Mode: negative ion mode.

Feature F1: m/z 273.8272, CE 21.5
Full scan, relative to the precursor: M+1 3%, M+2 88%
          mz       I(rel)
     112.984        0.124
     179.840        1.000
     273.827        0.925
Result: Likely inorganic or metal-containing ion. It comes off at 1951 s.

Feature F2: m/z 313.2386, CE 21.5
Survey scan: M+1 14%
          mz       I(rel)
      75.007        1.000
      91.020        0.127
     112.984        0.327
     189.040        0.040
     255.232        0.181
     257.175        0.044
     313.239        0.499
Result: C18H33O4-; most likely C18H34O4 as [M-H]-. No structure assigned. Much of the strong signal is not assigned to this ion. It comes off at 1949 s.

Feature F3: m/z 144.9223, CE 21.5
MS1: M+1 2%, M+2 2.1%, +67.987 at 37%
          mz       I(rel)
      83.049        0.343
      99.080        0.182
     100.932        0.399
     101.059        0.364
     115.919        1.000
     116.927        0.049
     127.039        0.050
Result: Likely inorganic or metal-containing ion. It comes off at 1955 s.

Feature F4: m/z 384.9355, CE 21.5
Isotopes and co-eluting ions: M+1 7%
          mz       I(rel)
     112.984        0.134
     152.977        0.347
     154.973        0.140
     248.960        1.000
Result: Likely inorganic or metal-containing ion. It comes off at 1951 s.

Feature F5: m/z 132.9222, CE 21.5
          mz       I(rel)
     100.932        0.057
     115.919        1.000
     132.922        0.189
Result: Likely inorganic or metal-containing ion. This scan alone may not settle the call. It comes off at 1950 s.

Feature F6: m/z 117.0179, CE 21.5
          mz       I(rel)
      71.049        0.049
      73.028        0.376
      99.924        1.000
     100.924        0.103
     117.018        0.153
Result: Likely inorganic or metal-containing ion. The spectrum may be mixed. It comes off at 1951 s.

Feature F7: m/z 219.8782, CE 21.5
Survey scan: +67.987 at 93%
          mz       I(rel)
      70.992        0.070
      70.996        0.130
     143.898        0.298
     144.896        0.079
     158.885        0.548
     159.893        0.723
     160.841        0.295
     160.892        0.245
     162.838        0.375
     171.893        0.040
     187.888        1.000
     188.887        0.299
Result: Likely inorganic or metal-containing ion. It comes off at 1952 s.

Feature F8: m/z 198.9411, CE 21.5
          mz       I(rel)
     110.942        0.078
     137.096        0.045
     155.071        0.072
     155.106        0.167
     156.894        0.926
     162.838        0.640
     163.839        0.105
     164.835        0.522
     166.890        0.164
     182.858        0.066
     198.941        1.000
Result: Likely inorganic or metal-containing ion. The spectrum may be mixed. It comes off at 1951 s.

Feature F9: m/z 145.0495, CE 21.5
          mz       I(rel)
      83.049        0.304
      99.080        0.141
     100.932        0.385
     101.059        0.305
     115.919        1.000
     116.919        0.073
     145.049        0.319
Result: Likely inorganic or metal-containing ion. This scan alone may not settle the call. The spectrum may be mixed. It comes off at 1950 s.

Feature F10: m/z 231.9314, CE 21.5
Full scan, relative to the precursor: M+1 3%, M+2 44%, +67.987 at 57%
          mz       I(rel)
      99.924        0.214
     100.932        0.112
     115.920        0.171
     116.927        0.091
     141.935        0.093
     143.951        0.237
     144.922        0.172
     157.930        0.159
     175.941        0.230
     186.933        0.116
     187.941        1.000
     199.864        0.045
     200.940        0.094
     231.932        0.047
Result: Likely inorganic or metal-containing ion. It comes off at 1953 s.

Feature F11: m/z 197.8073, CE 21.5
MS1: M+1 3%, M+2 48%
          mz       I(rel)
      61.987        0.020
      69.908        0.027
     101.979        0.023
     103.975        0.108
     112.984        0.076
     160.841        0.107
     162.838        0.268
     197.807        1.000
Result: Likely inorganic or metal-containing ion. It comes off at 1952 s.

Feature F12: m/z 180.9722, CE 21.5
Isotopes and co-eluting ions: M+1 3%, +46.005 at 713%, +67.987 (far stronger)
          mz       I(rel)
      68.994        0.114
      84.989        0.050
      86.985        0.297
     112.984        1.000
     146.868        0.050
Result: Likely inorganic or metal-containing ion. It comes off at 1954 s.

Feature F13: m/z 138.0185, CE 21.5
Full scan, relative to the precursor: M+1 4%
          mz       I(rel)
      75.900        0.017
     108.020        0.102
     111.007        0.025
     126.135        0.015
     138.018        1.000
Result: Likely inorganic or metal-containing ion. This scan alone may not settle the call. It comes off at 1954 s.

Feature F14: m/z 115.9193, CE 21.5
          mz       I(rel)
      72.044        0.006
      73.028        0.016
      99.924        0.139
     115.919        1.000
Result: Likely inorganic or metal-containing ion. It comes off at 1953 s.

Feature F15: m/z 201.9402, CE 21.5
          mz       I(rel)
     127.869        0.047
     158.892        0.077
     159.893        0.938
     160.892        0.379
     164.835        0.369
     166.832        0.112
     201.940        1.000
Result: Likely inorganic or metal-containing ion. The spectrum may be mixed. It comes off at 1955 s.

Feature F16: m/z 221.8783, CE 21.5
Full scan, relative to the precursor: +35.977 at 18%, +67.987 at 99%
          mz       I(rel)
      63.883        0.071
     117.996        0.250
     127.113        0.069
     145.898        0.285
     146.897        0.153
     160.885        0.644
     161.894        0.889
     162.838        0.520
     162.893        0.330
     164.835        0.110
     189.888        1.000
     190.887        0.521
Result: Likely inorganic or metal-containing ion. It comes off at 1953 s.

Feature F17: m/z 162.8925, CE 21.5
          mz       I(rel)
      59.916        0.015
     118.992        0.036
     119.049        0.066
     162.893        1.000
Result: Likely inorganic or metal-containing ion. This scan alone may not settle the call. It comes off at 1954 s.

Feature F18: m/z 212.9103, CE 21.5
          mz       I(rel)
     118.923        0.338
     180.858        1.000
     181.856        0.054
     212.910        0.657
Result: Likely inorganic or metal-containing ion. The spectrum may be mixed. It comes off at 1950 s.

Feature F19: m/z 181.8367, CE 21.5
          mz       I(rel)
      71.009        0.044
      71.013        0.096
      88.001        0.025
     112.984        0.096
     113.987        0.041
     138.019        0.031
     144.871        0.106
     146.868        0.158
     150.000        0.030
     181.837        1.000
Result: Likely inorganic or metal-containing ion. It comes off at 1951 s.

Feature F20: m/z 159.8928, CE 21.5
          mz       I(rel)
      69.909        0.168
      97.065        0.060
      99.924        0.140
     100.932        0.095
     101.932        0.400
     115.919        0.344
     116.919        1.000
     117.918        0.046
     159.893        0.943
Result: Likely inorganic or metal-containing ion. The spectrum may be mixed. It comes off at 1951 s.

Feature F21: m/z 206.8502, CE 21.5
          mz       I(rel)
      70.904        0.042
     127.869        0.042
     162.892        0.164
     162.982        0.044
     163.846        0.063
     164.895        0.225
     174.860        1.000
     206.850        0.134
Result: Likely inorganic or metal-containing ion. The spectrum may be mixed. It comes off at 1951 s.

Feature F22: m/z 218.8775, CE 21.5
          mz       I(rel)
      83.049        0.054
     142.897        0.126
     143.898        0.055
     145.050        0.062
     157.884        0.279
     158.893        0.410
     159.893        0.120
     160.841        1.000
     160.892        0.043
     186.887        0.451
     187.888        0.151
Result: Likely inorganic or metal-containing ion. The spectrum may be mixed. It comes off at 1949 s.

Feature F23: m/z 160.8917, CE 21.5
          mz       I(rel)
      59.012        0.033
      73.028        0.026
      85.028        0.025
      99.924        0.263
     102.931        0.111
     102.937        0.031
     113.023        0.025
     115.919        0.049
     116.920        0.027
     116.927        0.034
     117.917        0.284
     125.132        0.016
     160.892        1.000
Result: Likely inorganic or metal-containing ion. The spectrum may be mixed. It comes off at 1953 s.

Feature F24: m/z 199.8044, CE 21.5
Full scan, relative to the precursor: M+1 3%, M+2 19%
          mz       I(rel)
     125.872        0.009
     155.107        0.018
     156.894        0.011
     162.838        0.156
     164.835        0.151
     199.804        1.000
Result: Likely inorganic or metal-containing ion. This scan alone may not settle the call. It comes off at 1953 s.

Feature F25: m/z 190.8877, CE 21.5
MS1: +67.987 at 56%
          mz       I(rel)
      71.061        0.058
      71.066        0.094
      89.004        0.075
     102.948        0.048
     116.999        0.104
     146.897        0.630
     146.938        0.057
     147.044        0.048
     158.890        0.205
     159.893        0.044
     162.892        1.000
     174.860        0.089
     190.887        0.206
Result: Likely inorganic or metal-containing ion. It comes off at 1950 s.

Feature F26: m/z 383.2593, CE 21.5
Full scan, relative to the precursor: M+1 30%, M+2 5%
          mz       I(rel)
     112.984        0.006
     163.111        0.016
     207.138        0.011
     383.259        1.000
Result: Ion formula C25H35O3-; adduct and structure open. This scan alone may not settle the call. It comes off at 1950 s.

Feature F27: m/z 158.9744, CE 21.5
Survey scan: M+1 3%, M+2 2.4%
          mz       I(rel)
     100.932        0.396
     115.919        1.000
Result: Likely inorganic or metal-containing ion. It comes off at 1952 s.

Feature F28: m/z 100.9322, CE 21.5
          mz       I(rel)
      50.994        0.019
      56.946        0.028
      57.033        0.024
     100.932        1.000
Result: Likely inorganic or metal-containing ion. This scan alone may not settle the call. It comes off at 1954 s.

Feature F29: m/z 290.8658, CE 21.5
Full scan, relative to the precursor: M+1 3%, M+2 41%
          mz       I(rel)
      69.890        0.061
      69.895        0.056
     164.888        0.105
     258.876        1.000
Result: Likely inorganic or metal-containing ion. This scan alone may not settle the call. It comes off at 1951 s.

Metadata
Species: Solanum lycopersicum
Instrument: Thermo Q Exactive Plus Orbitrap
Sample: strain: Moneymaker; treatment: control (no waterlogging); material: roots; method: C30 reversed phase, negative mode; extract: isopropanol/chloroform/methanol lipid extraction; chromatography: Reversed phase; Thermo Accucore C30 (150 x 2.1mm,2.6um)
Dataset: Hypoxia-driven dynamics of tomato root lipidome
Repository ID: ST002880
